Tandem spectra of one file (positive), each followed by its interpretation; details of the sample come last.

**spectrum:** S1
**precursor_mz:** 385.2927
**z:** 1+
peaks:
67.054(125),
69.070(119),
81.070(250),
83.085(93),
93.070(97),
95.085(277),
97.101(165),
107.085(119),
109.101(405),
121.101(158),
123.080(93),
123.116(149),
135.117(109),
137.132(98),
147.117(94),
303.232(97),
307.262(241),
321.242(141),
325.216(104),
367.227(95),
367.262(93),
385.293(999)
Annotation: [M+Na]+ of C20H42O5; probably 3,6,9,12-Tetraoxatetracosan-1-ol, CCCCCCCCCCCCOCCOCCOCCOCCO or a near isomer. Likely class: Organooxygen compounds. Another ion of the same compound would help confirm this. RT = 655 s.
Fragment ions: 67.054 = C5H7+; 69.070 = C5H9+; 81.070 = C6H9+; 83.085 = C6H11+; 93.070 = C7H9+; 95.085 = C7H11+; 97.101 = C7H13+; 107.085 = C8H11+; 109.101 = C8H13+; 121.101 = C9H13+; 123.080 = C8H11O+; 123.116 = C9H15+; 135.117 = C10H15+; 137.132 = C10H17+; 147.117 = C11H15+; 307.262 = C20H35O2+; 385.293 = C20H42NaO5+ precursor

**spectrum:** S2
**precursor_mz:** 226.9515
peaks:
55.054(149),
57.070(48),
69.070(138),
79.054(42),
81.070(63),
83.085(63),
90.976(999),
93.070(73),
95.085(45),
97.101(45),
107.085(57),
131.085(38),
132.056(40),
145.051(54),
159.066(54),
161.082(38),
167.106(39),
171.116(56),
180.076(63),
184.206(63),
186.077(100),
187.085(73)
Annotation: Reads as inorganic or metal-containing ion. This scan alone may not settle the call. RT = 673 s

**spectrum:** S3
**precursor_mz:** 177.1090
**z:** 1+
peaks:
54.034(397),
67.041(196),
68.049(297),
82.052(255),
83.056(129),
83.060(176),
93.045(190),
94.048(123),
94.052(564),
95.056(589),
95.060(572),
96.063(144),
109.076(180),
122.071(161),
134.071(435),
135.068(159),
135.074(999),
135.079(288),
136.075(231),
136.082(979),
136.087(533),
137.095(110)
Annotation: Fragments with one fitting formula: 109.076 C6H9N2+, 95.060 C5H7N2+, 83.060 C4H7N2+, 68.049 C4H6N+, 54.034 C3H4N+. No confident formula. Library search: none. RT = 774 s

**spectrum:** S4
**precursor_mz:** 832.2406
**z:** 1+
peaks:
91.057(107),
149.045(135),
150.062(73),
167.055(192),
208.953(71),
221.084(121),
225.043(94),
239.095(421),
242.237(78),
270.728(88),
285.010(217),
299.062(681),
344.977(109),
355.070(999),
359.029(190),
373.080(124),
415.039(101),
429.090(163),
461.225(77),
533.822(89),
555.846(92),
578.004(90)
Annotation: Reads as siloxane background ion. RT = 755 s

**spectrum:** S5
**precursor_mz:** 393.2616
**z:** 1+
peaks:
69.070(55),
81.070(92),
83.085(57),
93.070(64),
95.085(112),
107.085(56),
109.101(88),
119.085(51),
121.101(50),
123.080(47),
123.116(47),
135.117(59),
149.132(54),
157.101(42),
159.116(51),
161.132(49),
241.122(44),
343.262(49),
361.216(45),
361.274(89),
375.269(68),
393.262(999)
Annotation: Ion C21H38NaO5+, likely [M+Na]+ of C21H38O5; structure open. Another ion of the same compound would help confirm this. RT = 652 s.
Fragment ions: 69.070 = C5H9+; 81.070 = C6H9+; 83.085 = C6H11+; 93.070 = C7H9+; 95.085 = C7H11+; 107.085 = C8H11+; 109.101 = C8H13+; 119.085 = C9H11+; 121.101 = C9H13+; 123.080 = C8H11O+; 123.116 = C9H15+; 135.117 = C10H15+; 149.132 = C11H17+; 157.101 = C12H13+; 159.116 = C12H15+; 161.132 = C12H17+; 393.262 = C21H38NaO5+ precursor

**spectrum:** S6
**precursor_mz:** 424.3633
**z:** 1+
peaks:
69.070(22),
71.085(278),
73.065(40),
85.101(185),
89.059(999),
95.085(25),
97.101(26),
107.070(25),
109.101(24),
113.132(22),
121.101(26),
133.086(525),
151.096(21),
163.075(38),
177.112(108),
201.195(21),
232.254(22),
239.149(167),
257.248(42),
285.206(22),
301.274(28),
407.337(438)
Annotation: [M+NH4]+ of C22H46O6; probably Laureth-5, CCCCCCCCCCCCOCCOCCOCCOCCOCCO or a near isomer. Likely class: Organooxygen compounds. RT = 654 s.
Fragment ions: 71.085 = C5H11+; 85.101 = C6H13+; 239.149 = C10H23O6+; 407.337 = C22H47O6+
Chance of each structure for C22H46O6 [M+NH4]+: Laureth-5, CCCCCCCCCCCCOCCOCCOCCOCCOCCO (0.80); other (0.20)

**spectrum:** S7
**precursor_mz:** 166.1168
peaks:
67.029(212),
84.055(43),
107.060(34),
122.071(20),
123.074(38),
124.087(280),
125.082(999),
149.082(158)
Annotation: No confident formula. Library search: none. RT = 738 s

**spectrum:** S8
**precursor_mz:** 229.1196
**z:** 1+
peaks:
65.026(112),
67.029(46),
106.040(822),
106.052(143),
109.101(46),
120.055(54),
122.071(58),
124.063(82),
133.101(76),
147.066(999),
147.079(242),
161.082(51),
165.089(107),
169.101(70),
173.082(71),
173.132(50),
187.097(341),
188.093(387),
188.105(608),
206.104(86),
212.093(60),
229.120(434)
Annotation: Ion formula probably C11H13N6+. RT = 670 s.
Fragment ions: 65.026 = C4H3N+•; 67.029 = C3H3N2+; 106.040 = C5H4N3+; 106.052 = C6H6N2+•; 120.055 = C6H6N3+; 122.071 = C6H8N3+; 147.066 = C7H7N4+; 147.079 = C8H9N3+•; 161.082 = C8H9N4+; 173.082 = C9H9N4+; 187.097 = C10H11N4+; 188.093 = C9H10N5+; 188.105 = C10H12N4+•; 212.093 = C11H10N5+; 229.120 = C11H13N6+ precursor

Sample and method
Acquired on: Orbitrap Fusion Lumos
Study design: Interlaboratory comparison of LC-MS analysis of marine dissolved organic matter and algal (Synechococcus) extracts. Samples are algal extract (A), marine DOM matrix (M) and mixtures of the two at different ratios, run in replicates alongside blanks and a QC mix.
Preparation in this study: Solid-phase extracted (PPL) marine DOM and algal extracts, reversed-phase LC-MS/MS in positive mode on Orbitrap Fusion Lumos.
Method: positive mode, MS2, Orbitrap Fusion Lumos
Material: marine dissolved organic matter
Study: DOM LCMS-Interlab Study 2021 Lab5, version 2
